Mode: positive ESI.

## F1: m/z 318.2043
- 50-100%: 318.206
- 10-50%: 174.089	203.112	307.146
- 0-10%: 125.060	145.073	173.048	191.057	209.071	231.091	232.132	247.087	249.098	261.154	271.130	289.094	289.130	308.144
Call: Best ion formula, uncertain: C19H28NO3+. A better scan would help confirm this. RT = 6.6 min

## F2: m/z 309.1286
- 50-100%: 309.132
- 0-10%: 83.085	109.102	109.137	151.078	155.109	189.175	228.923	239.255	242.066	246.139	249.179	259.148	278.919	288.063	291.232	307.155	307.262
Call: Best ion formula, uncertain: C14H22NaO6+. This ion alone may not settle the call. RT = 6.4 min

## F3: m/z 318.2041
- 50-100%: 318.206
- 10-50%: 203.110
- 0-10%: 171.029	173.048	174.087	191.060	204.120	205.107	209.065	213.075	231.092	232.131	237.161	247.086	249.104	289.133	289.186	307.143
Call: Best ion formula, uncertain: C19H28NO3+. A better scan would help confirm this. RT = 6.6 min

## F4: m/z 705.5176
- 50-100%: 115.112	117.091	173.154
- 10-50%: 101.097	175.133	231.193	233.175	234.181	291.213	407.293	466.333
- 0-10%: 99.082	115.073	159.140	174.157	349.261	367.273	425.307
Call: Fragments with one fitting formula: 99.082 C6H11O+. Formula candidates: C37H74N2O8P+, score 0.12. RT = 9.3 min

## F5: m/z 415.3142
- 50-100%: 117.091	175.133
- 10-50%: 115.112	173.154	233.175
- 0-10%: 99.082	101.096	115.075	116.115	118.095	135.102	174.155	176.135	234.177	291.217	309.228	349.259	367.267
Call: Formula candidates: C22H43N2O5+, score 0.09. RT = 7.6 min

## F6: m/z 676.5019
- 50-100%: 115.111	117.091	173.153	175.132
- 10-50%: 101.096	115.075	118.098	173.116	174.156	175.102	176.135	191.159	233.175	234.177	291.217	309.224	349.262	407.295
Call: Fragments with one fitting formula: 118.098 C4H12N3O+. RT = 9.2 min

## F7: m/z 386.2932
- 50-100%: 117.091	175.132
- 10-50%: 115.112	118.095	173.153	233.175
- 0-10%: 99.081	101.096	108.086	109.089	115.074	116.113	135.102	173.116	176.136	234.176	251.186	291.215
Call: Formula candidates: C21H40NO5+, score 0.21. RT = 7.3 min

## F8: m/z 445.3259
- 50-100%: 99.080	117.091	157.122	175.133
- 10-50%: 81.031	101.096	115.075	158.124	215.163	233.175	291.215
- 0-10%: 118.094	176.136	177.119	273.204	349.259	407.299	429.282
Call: Formula candidates: C23H45N2O6+, score 0.23. RT = 7.2 min

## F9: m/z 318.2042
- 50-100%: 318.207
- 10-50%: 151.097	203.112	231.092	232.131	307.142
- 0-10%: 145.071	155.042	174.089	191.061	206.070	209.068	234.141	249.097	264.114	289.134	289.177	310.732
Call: Best ion formula, uncertain: C19H28NO3+. A better scan would help confirm this. RT = 6.5 min

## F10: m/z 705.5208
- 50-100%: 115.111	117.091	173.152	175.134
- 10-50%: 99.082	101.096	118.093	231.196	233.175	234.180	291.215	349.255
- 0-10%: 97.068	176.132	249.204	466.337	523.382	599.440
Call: Formula candidates: C42H74O6P+, score 0.17. RT = 9.4 min

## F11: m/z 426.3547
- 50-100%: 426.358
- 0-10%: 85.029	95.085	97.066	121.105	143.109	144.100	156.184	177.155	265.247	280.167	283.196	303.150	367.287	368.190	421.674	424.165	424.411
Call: Best ion formula, uncertain: C25H48NO4+. A better scan would help confirm this. RT = 6.2 min

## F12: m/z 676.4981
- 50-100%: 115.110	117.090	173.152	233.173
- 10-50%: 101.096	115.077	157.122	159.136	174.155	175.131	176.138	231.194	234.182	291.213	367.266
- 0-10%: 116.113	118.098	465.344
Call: Fragments with one fitting formula: 118.098 C4H12N3O+. Formula candidates: C36H71NO8P+, score 0.37; C43H66NO5+, score 0.25. RT = 9.1 min

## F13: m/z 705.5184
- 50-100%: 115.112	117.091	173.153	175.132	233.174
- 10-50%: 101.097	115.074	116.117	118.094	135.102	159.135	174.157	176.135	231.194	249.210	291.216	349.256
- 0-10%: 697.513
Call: Not annotated. RT = 9.4 min

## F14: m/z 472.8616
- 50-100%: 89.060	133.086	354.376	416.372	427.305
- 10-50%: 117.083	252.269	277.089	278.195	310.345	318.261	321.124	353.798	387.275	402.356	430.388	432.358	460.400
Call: Fragments with one fitting formula: 89.060 C4H9O2+. Possible markers: 89.060 (polyethylene glycol unit). RT = 6.3 min

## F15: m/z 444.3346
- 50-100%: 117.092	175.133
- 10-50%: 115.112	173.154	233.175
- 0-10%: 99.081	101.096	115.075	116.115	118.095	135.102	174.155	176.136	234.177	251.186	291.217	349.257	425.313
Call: Formula candidates: C24H46NO6+, score 0.19. RT = 7.7 min

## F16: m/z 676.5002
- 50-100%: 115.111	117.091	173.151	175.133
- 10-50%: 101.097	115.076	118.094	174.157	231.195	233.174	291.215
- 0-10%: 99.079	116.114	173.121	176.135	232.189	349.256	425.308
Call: Unassigned. RT = 9.1 min

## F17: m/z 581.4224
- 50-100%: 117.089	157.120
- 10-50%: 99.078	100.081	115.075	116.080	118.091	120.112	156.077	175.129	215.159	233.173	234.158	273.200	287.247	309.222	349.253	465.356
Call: Best ion formula, uncertain: C30H61O10+. A better scan would help confirm this. Much of the strong signal is not assigned to this ion. RT = 8.2 min

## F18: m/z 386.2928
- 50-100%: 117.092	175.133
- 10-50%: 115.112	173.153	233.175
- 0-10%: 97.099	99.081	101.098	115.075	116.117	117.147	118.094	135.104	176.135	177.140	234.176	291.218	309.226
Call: Formula candidates: C21H40NO5+, score 0.62. Top candidate: [M+H]+ of C21H39NO5. Under C21H40NO5+: assigned ions: 291.218 C15H31O5+, 233.175 C12H25O4+, 175.133 C9H19O3+, 173.153 C10H21O2+, 117.092 C6H13O2+, 115.112 C7H15O+, 115.075 C6H11O2+, 99.081 C6H11O+, 97.099 C7H13+. RT = 7.3 min

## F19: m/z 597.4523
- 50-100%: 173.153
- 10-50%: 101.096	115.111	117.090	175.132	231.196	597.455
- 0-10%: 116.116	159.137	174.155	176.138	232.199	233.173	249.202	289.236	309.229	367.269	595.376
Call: Likely formula C31H64O10 ([M+H]+, ion C31H65O10+). Class: Organooxygen compounds. (p = 0.85). RT = 6.5 min.
Peak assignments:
- 101.096 C6H13O+
- 115.111 C7H15O+
- 117.090 C6H13O2+
- 159.137 C9H19O2+
- 173.153 C10H21O2+
- 175.132 C9H19O3+
- 231.196 C13H27O3+
- 233.173 C12H25O4+
- 289.236 C16H33O4+
- 309.229 C15H33O6+
- 367.269 C18H39O7+
- 597.455 precursor
Candidates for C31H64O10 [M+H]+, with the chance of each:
- 0.16 CCCCOC(C)COC(C)COC(C)COC(C)COC(C)COC(C)COC(C)COC(C)COC(C)CO
- 0.15 CCCCOCC(C)OCC(C)OCC(C)OCC(C)OCC(C)OCC(C)OCC(C)OCC(C)OCC(C)O
- 0.69 other

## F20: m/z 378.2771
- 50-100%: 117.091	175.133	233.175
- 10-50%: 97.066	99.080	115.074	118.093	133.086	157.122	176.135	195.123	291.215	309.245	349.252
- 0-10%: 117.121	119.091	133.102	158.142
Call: Not annotated. RT = 6.8 min

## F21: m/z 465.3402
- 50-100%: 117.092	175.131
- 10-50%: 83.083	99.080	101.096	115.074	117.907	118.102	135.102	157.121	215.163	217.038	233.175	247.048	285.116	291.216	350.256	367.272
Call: Ion formula C24H49O8+; adduct and structure open. A better scan would help confirm this. (p = 0.91). RT = 7.4 min.
Peak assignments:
- 99.080 C6H11O+
- 101.096 C6H13O+
- 115.074 C6H11O2+
- 117.092 C6H13O2+
- 135.102 C6H15O3+
- 157.121 C9H17O2+
- 215.163 C12H23O3+
- 233.175 C12H25O4+
- 291.216 C15H31O5+
- 367.272 C18H39O7+ loss of C6H10O
Candidates, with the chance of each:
- 0.13 PPG (8), CC(O)COC(C)COC(C)COC(C)COC(C)COC(C)COC(C)COC(C)CO as [M+H-H2O]+
- 0.03 1,5,9,13,17,21,25,29-octaoxacyclodotriacontane, C1COCCCOCCCOCCCOCCCOCCCOCCCOCCCOC1 as [M+H]+
- 0.84 other

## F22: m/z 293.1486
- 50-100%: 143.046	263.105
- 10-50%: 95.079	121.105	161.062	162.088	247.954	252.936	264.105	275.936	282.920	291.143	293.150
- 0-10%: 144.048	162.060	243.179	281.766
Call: Best ion formula, uncertain: C18H22NaO2+. This ion alone may not settle the call. (p = 0.72). RT = 6.9 min.
Peak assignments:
- 143.046 C8H8NaO+
- 263.105 C16H16NaO2+ loss of C2H6
- 293.150 precursor

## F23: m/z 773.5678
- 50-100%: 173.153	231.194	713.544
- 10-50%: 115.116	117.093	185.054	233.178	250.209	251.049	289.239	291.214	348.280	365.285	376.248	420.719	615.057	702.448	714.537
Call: Neutral losses: C2H4O2 to 713.544. Fragments with one fitting formula: 117.093 C6H13O2+. RT = 7.2 min

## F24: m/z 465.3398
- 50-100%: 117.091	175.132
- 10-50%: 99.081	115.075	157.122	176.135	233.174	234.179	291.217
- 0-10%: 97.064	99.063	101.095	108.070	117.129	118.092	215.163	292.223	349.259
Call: Likely formula C24H48O8 ([M+H]+, ion C24H49O8+). (p = 0.74). RT = 7.5 min.
Peak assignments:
- 97.064 C6H9O+
- 99.081 C6H11O+
- 101.095 C6H13O+
- 115.075 C6H11O2+
- 117.091 C6H13O2+
- 117.129 C7H17O+
- 157.122 C9H17O2+
- 175.132 C9H19O3+
- 215.163 C12H23O3+
- 233.174 C12H25O4+
- 291.217 C15H31O5+
- 349.259 C18H37O6+
Candidates, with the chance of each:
- 0.16 PPG (8), CC(O)COC(C)COC(C)COC(C)COC(C)COC(C)COC(C)COC(C)CO as [M+H-H2O]+
- 0.04 1,5,9,13,17,21,25,29-octaoxacyclodotriacontane, C1COCCCOCCCOCCCOCCCOCCCOCCCOCCCOC1 as [M+H]+
- 0.80 other

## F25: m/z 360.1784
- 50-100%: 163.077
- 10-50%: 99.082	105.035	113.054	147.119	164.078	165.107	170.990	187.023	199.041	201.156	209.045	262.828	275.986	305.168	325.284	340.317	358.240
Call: Tentatively Di(propylene glycol) dibenzoate, CC(COCC(C)OC(=O)c1ccccc1)OC(=O)c1ccccc1 or a related isomer (C20H22O5, [M+NH4]+). RT = 6.2 min

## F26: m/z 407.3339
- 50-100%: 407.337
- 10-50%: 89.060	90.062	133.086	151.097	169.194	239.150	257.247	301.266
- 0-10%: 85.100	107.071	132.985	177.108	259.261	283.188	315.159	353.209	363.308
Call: Tentatively Laureth-5, CCCCCCCCCCCCOCCOCCOCCOCCOCCO or a related isomer (C22H46O6, [M+H]+). Class: Organooxygen compounds. (p = 0.58). RT = 6.7 min.
Peak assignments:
- 85.100 C6H13+
- 107.071 C4H11O3+
- 151.097 C6H15O4+
- 169.194 C12H25+
- 239.150 C10H23O6+
- 257.247 C16H33O2+
- 259.261 C16H35O2+
- 363.308 C20H43O5+ loss of C2H4O
- 407.337 precursor
Candidates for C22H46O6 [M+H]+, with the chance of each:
- 0.44 Laureth-5, CCCCCCCCCCCCOCCOCCOCCOCCOCCO
- 0.06 CCCCCCCCC(C)CCOCCOCCOCCOCCOCCO
- 0.05 CCCCCCC(C)CCCCOCCOCCOCCOCCOCCO
- 0.05 CCCCCCCC(C)CCCOCCOCCOCCOCCOCCO
- 0.05 CCCCCCCCCC(C)COCCOCCOCCOCCOCCO
- 0.35 other

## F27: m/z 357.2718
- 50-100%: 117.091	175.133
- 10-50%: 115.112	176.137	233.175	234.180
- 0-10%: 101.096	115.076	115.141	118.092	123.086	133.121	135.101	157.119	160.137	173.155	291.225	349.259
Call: Fragments with one fitting formula: 135.101 C6H15O3+. Formula candidates: C19H37N2O4+, score 0.15. RT = 7.1 min

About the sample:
Sample origin: Homo sapiens
Acquired on: maXis
Preparation in this study: Swabs extracted in 50:50 ethanol-water, dried and resuspended with internal standards; UPLC C18 reverse phase, Maxis Impact II QTOF, positive ESI, data-dependent MS/MS.
Sample: material: skin swab, armpit; time: Week 4; method: reverse phase C18, positive ESI, Maxis Impact II; clinical group: healthy
Data set: Lululemon clothes study
